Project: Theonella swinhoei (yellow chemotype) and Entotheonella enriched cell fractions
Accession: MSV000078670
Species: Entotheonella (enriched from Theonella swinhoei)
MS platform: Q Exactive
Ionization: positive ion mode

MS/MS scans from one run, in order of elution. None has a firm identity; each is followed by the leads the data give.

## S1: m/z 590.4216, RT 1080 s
  57.070 / 173 = C4H9+
  71.086 / 376 = C5H11+
  85.101 / 209 = C6H13+
  87.044 / 84 = C4H7O2+
  89.060 / 1000
  107.070 / 33
  121.064 / 198 = C8H9O+
  133.085 / 266
  147.079 / 102 = C10H11O+
  149.095 / 32
  165.090 / 84 = C10H13O2+
  247.203 / 207 = C17H27O+
  291.228 / 146
Result: [M+NH4]+ of C31H56O9; a weak lead is CCCCCCCCCc1ccc(OCCOCCOCCOCCOCCOCCOCCOCCO)cc1 or something close to it. Likely class: Phenol ethers. Confidence 0.53.
Possible structures for C31H56O9 [M+NH4]+ (probability): 42% CCCCCCCCCc1ccc(OCCOCCOCCOCCOCCOCCOCCOCCO)cc1; 7% CCCCCCC(C)(C)c1ccc(OCCOCCOCCOCCOCCOCCOCCOCCO)cc1; 3% CCC(C)CCC(CC)c1ccc(OCCOCCOCCOCCOCCOCCOCCOCCO)cc1; 48% something else

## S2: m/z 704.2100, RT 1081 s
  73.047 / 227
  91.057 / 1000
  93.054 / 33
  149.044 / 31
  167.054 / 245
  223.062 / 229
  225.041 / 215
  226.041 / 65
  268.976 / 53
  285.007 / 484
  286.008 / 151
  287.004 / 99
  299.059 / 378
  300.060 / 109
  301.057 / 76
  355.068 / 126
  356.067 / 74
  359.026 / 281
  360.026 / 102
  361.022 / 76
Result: Likely siloxane background ion. Confidence 0.95.

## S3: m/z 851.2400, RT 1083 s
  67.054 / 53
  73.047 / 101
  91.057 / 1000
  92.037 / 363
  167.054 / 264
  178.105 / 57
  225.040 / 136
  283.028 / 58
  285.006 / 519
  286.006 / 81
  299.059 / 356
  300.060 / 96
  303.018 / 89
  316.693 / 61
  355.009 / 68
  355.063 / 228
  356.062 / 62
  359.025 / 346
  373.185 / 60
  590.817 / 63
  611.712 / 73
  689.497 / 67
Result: Likely siloxane background ion. Confidence 0.95.

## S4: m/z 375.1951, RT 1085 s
  57.070 / 113 = C4H9+
  71.085 / 34 = C5H11+
  92.036 / 56
  95.085 / 45 = C7H11+
  100.071 / 25
  109.101 / 33 = C8H13+
  139.020 / 54 = C7H7OS+
  153.036 / 49 = C8H9OS+
  195.082 / 211 = C11H15OS+ loss of C11H16O2
  211.077 / 218 = C11H15O2S+ loss of C11H16O
  319.133 / 118 = C18H23O3S+ loss of C4H8
  343.170 / 103 = C21H27O2S+ loss of CH4O
  358.193 / 710 = C22H30O2S+•
  359.197 / 155
  360.195 / 26
  375.195 / 1000 = C22H31O3S+ precursor
Result: C22H31O3S+; most likely C22H30O3S as [M+H]+. No structure assigned. Confidence 0.73.
Possible structures for C22H30O3S [M+H]+ (probability): 36% Cc1cc(O)c(C(C)(C)C)cc1S(=O)c1cc(C(C)(C)C)c(O)cc1C; 18% Cc1cc(S(=O)c2cc(C)c(O)c(C(C)(C)C)c2)cc(C(C)(C)C)c1O; 46% something else

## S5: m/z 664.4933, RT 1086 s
  93.070 / 54 = C7H9+
  95.085 / 263 = C7H11+
  97.101 / 69 = C7H13+
  107.085 / 49 = C8H11+
  109.101 / 136 = C8H13+
  121.100 / 77 = C9H13+
  123.116 / 60 = C9H15+
  133.085 / 118
  135.116 / 42 = C10H15+
  137.132 / 37
  307.260 / 417 = C20H35O2+
  308.263 / 88
  309.276 / 1000 = C20H37O2+
  310.279 / 241
  311.284 / 41
  439.200 / 146
  440.202 / 39
  495.261 / 258
  496.263 / 69
Result: C35H70NO10+; most likely C35H66O10 as [M+NH4]+. No structure assigned. Confidence 0.88.

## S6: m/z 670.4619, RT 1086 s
  57.070 / 137 = C4H9+
  69.034 / 51 = C4H5O+
  69.070 / 49 = C5H9+
  71.086 / 151 = C5H11+
  81.070 / 142 = C6H9+
  83.049 / 43 = C5H7O+
  83.085 / 97 = C6H11+
  85.101 / 155 = C6H13+
  92.038 / 50
  95.085 / 178 = C7H11+
  97.101 / 37
  107.085 / 80 = C8H11+
  109.101 / 98 = C8H13+
  111.043 / 57 = C6H7O2+
  119.085 / 1000 = C9H11+
  120.088 / 49
  129.054 / 42 = C6H9O3+
  135.079 / 113 = C9H11O+
  566.485 / 30
Result: C40H64NO7+; most likely C40H60O7 as [M+NH4]+. No structure assigned. This scan alone may not settle the call. Confidence 0.73.

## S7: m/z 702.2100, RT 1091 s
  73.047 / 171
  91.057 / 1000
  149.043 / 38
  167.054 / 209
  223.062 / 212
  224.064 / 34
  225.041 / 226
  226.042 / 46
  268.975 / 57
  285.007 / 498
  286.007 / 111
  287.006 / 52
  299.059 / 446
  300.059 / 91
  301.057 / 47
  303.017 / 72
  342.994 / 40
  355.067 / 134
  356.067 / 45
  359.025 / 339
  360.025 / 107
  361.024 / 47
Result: Likely siloxane background ion. Confidence 0.95.

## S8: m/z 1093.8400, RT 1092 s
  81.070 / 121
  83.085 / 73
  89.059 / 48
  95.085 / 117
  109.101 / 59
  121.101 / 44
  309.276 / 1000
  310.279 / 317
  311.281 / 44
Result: Fragments with one fitting formula: 109.101 C8H13+, 95.085 C7H11+, 83.085 C6H11+, 81.070 C6H9+. No confident formula. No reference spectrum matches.

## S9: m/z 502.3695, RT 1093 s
  57.070 / 184 = C4H9+
  71.086 / 449 = C5H11+
  85.101 / 297 = C6H13+
  87.044 / 61 = C4H7O2+
  89.060 / 1000
  90.063 / 57
  93.070 / 46 = C7H9+
  104.070 / 133
  121.064 / 448 = C8H9O+
  133.085 / 340
  147.079 / 92 = C10H11O+
  149.095 / 44 = C10H13O+
  165.090 / 219 = C10H13O2+
  177.111 / 35
  209.115 / 41 = C12H17O3+
  247.204 / 218 = C17H27O+
  248.207 / 51
  291.229 / 105
Result: [M+NH4]+ of C27H48O7; a weak lead is CCCCCCCCCc1ccc(OCCOCCOCCOCCOCCOCCO)cc1 or something close to it. Confidence 0.51.
Possible structures for C27H48O7 [M+NH4]+ (probability): 21% CCCCCCC(C)(C)c1ccc(OCCOCCOCCOCCOCCOCCO)cc1; 14% CCCCCCCCCc1ccc(OCCOCCOCCOCCOCCOCCO)cc1; 65% something else

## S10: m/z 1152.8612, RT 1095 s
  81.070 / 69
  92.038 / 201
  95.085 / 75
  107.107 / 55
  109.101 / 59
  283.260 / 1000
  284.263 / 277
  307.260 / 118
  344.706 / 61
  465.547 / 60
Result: Fragments with one fitting formula: 109.101 C8H13+, 95.085 C7H11+, 81.070 C6H9+. No confident formula. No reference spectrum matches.

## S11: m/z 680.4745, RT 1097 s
  57.070 / 44 = C4H9+
  383.137 / 110 = C22H24O4P+
  439.199 / 409 = C26H32O4P+
  440.203 / 174
  495.261 / 1000 = C30H40O4P+ loss of C12H27N
  496.265 / 338
  497.265 / 43
  504.301 / 33
  551.322 / 114
Result: Ion formula probably C42H67NO4P+. The call may need more than this one scan. Confidence 0.64.
Possible structures for C42H63O4P [M+NH4]+ (probability): 43% Tris(2,4-di-tert-butylphenyl)phosphate, CC(C)(C)c1ccc(OP(=O)(Oc2ccc(C(C)(C)C)cc2C(C)(C)C)Oc2ccc(C(C)(C)C)cc2C(C)(C)C)c(C(C)(C)C)c1; 57% something else

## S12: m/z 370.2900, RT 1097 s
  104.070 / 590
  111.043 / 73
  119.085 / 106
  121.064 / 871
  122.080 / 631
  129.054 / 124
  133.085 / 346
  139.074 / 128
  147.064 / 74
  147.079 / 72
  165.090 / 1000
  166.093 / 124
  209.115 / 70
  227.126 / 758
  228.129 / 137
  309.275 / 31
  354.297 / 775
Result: Fragments with one fitting formula: 129.054 C6H9O3+, 122.080 C4H12NO3+, 121.064 C8H9O+, 119.085 C9H11+, 111.043 C6H7O2+, 104.070 C4H10NO2+. No confident formula. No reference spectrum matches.

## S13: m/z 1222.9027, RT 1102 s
  89.060 / 45
  93.070 / 52 = C7H9+
  95.085 / 226 = C7H11+
  109.100 / 71 = C8H13+
  121.100 / 44 = C9H13+
  123.116 / 40
  171.992 / 33
  307.261 / 208 = C20H35O2+
  308.156 / 36
  309.276 / 1000 = C20H37O2+
  310.279 / 222
  449.673 / 33
  464.822 / 33
  529.728 / 30
  576.277 / 32
  606.035 / 31
  624.230 / 30
  640.812 / 30
  660.045 / 33
  751.005 / 32
  897.710 / 39
Result: C66H128NO18+; most likely C33H62O9 as [2M+NH4]+. No structure assigned. Another ion of the same compound would help confirm this. Confidence 0.88.

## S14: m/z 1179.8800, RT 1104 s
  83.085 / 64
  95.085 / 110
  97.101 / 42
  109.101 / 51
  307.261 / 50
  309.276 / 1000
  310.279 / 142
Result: Fragments with one fitting formula: 109.101 C8H13+, 95.085 C7H11+, 83.085 C6H11+. No confident formula. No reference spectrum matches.

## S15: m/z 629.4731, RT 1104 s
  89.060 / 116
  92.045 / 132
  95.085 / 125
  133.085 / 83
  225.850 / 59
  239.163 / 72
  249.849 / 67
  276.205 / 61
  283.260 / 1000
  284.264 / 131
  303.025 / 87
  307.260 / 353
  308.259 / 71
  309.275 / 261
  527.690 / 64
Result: Fragments with one fitting formula: 133.085 C6H13O3+, 95.085 C7H11+, 89.060 C4H9O2+. No confident formula. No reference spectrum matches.
